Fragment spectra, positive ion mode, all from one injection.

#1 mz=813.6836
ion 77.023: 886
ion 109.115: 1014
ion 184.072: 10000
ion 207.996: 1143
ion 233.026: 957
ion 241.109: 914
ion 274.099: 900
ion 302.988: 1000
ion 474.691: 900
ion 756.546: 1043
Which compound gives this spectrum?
Tentative composition C47H94N2O6P+. It comes off at 466 s.

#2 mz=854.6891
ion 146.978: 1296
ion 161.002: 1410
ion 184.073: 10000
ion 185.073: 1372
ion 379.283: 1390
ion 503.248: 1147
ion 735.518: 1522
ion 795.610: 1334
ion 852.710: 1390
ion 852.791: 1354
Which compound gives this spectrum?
A weak lead: PC O-42:4, C50H94NO7P, [M+H]+. The selected precursor is its M+2 isotope peak. Confidence 0.61. It comes off at 475 s.

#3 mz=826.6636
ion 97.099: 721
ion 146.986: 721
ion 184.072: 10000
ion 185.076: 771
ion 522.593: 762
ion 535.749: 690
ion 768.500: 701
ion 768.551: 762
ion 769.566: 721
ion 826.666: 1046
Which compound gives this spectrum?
Probably PC O-40:3, C48H92NO7P, as [M+H]+. This scan alone may not settle the call. Confidence 0.73. It comes off at 487 s.

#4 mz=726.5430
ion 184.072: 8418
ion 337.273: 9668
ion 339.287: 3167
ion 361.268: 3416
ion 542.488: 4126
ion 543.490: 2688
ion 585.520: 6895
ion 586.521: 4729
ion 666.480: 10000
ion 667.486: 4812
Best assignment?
Tentative composition C41H77NO7P+. It comes off at 496 s.

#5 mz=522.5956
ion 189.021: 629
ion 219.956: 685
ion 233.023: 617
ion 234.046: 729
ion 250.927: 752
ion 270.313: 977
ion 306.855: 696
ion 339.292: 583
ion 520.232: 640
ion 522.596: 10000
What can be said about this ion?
Tentative composition C36H76N+. It comes off at 506 s.

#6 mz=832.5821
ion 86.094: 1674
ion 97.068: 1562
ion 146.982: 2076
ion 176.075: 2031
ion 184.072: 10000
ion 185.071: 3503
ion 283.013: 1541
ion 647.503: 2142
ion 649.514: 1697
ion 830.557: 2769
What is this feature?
Tentative composition C48H83NO8P+. It comes off at 519 s.

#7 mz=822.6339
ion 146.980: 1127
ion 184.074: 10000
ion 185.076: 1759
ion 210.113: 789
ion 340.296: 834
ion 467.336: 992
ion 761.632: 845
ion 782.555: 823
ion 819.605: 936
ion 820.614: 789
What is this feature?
Probably PC O-40:5, C48H88NO7P, as [M+H]+. Confidence 0.70. It comes off at 519 s.
Peak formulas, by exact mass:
  210.113: C11H16NO3+

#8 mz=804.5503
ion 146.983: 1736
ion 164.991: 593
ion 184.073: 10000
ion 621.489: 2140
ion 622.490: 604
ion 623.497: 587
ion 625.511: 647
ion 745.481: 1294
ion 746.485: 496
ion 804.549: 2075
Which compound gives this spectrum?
Ion C46H79NO8P+, likely [M+H]+ of C46H78NO8P; structure open. Likely class: Glycerophospholipids. Confidence 0.86. It comes off at 527 s.
Peak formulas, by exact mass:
  804.549: precursor
  745.481: C43H70O8P+ (C3H9N lost)

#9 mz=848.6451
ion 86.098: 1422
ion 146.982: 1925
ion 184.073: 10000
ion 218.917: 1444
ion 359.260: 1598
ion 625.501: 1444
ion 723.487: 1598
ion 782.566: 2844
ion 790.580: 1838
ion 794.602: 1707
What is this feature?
Tentative composition C50H91NO7P+. This scan alone may not settle the call. It comes off at 528 s.

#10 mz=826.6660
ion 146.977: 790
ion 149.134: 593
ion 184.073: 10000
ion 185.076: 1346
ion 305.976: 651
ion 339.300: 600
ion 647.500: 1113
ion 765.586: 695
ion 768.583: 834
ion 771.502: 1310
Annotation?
A weak lead: PC O-40:3, C48H92NO7P, [M+H]+. Confidence 0.64. It comes off at 537 s.
Peak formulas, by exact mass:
  647.500: C36H72O7P+ (C12H21N lost)

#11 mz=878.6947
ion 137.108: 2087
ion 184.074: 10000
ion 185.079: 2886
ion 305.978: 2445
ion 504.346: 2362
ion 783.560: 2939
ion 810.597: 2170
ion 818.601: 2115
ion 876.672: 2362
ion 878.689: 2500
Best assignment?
Tentative composition C52H97NO7P+. This scan alone may not settle the call. It comes off at 545 s.

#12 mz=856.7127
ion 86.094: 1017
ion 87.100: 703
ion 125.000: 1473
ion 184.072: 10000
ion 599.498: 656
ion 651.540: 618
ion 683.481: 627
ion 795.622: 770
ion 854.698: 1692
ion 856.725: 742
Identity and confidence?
Tentative composition C50H99NO7P+. Likely class: Glycerophospholipids. Confidence 0.75. It comes off at 550 s.
Peak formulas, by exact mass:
  856.725: precursor
  125.000: C2H6O4P+

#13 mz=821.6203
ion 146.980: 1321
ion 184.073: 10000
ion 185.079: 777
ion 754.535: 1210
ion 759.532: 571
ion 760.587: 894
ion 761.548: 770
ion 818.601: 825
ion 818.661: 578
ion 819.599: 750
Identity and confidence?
A weak lead: PC O-40:6, C48H86NO7P, [M+H]+. The selected precursor is its M+1 isotope peak. Confidence 0.63. It comes off at 556 s.

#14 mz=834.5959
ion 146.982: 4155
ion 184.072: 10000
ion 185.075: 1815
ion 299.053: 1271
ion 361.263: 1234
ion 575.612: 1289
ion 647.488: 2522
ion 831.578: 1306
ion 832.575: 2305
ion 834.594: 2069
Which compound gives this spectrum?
Tentative composition C48H85NO8P+. This scan alone may not settle the call. Confidence 0.63. It comes off at 596 s.
Peak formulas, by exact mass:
  834.594: precursor
  575.612: C40H79O+

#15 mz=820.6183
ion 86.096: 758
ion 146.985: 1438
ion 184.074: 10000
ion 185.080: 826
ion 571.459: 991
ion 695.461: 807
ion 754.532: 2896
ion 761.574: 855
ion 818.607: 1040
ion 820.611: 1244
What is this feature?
Probably PC O-40:6, C48H86NO7P, as [M+H]+. Confidence 0.82. It comes off at 598 s.
Peak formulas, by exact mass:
  185.080: C9H13O4+
  146.985: C4H4O4P+
  86.096: C5H12N+

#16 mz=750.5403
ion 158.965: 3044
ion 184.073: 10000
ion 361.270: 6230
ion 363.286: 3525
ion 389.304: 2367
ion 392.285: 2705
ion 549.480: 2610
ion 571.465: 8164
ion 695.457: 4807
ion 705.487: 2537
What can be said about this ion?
Tentative composition C43H77NO7P+. It comes off at 612 s.

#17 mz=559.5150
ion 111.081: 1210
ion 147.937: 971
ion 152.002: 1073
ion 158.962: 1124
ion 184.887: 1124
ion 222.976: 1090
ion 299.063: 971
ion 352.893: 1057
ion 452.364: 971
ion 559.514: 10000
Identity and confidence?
Composition C34H68N2NaO2+; not identified further. This ion alone may not settle the call. It comes off at 624 s.

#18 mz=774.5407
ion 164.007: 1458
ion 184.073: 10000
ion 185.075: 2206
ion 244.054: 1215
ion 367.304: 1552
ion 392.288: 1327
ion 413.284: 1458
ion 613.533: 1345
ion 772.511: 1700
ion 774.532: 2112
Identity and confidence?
Tentative composition C45H77NO7P+. It comes off at 628 s.

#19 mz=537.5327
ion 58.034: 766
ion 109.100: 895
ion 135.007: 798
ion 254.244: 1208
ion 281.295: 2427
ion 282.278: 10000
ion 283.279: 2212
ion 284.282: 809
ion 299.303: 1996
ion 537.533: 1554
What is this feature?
Ion C34H69N2O2+, likely [M+H]+ of C34H68N2O2; structure open. Confidence 0.72. It comes off at 628 s.
Structure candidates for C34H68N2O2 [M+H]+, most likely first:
  N-[2-(hexadecanoylamino)ethyl]hexadecanamide, CCCCCCCCCCCCCCCC(=O)NCCNC(=O)CCCCCCCCCCCCCCC: 0.38
  2-hexyl-N-[2-(2-hexyldecanoylamino)ethyl]decanamide, CCCCCCCCC(CCCCCC)C(=O)NCCNC(=O)C(CCCCCC)CCCCCCCC: 0.04
  something else: 0.58
Peak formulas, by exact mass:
  537.533: precursor
  282.278: C18H36NO+
  281.295: C18H37N2+
  109.100: C8H13+

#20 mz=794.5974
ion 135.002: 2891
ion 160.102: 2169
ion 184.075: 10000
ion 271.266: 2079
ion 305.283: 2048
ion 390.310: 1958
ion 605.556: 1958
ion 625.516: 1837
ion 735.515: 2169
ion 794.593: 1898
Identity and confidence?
Tentative composition C44H86NNaO7P+. This ion alone may not settle the call. It comes off at 645 s.

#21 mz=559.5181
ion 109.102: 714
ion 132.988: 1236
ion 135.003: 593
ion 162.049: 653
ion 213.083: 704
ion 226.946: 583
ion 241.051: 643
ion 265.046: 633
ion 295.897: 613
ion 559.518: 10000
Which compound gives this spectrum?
Tentative composition C34H68N2NaO2+. This ion alone may not settle the call. It comes off at 662 s.

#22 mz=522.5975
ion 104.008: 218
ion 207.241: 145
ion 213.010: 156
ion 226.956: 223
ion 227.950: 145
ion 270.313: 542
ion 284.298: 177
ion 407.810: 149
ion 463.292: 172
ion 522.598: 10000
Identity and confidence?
Tentative composition C36H76N+. It comes off at 688 s.

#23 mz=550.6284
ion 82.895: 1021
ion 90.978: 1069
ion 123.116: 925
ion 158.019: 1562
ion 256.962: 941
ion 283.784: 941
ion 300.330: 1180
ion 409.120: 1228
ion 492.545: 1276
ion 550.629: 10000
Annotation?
Tentative composition C38H80N+. It comes off at 706 s.

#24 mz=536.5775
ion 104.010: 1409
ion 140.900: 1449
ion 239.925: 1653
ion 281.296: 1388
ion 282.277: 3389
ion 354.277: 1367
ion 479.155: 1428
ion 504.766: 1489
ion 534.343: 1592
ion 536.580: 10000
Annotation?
Tentative composition C36H74NO+. This scan alone may not settle the call. Some main peaks are unassigned, so the spectrum may be mixed. It comes off at 710 s.

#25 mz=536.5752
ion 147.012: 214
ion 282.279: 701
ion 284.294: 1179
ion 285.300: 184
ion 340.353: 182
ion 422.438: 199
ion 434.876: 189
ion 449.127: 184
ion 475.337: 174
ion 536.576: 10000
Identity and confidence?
Tentative composition C36H74NO+. It comes off at 754 s.

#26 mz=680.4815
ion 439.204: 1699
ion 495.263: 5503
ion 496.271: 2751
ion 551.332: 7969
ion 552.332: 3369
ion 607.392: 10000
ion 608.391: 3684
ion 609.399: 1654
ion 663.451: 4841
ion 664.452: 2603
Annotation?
Tentative composition C42H67NO4P+. Confidence 0.57. It comes off at 760 s.
Peak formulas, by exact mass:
  664.452: C41H63NO4P+ (CH4 lost)
  663.451: C42H64O4P+ (NH3 lost)
  607.392: C38H56O4P+ (C4H11N lost)
  551.332: C34H48O4P+ (C8H19N lost)
  496.271: C30H41O4P+•
  495.263: C30H40O4P+ (C12H27N lost)
  439.204: C26H32O4P+

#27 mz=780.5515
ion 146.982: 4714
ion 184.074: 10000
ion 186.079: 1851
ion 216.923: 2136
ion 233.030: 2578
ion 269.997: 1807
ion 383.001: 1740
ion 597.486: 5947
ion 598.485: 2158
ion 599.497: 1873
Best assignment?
Tentative composition C42H80NNaO8P+. Likely class: Glycerophospholipids. Confidence 0.52. It comes off at 783 s.
Peak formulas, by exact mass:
  146.982: C2H5NaO4P+

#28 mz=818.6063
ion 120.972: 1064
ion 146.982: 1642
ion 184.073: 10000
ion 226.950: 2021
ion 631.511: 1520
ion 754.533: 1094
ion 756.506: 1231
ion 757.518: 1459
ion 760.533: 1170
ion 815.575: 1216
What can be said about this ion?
Tentative composition C48H85NO7P+. This scan alone may not settle the call. Confidence 0.80. It comes off at 799 s.
Peak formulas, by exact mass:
  754.533: C46H75O6P+•
  631.511: C39H70NO3P+•

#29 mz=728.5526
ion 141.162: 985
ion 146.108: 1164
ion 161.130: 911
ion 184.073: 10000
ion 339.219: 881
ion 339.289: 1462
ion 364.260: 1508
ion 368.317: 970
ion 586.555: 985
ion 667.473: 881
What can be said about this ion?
Tentative composition C41H79NO7P+. This scan alone may not settle the call. Confidence 0.60. It comes off at 801 s.
Peak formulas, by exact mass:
  586.555: C39H72NO2+ (C2H7O5P lost)
  368.317: C22H42NO3+
  364.260: C18H39NO4P+
  339.289: C21H39O3+

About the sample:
Instrument: maXis
Study design: Cross-sectional and some longitudinal sputum samples from adult patients were profiled by untargeted LC-MS/MS to relate sputum metabolome to disease severity and microbiome. Samples were extracted with ethyl acetate/methanol and with ethanol.
Preparation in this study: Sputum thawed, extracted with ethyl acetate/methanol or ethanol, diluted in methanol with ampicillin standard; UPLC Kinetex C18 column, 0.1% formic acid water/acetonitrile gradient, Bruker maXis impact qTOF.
Run type: pooled QC
Method: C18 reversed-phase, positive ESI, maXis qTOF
Data set: Cross Sectional CF Sputum Samples
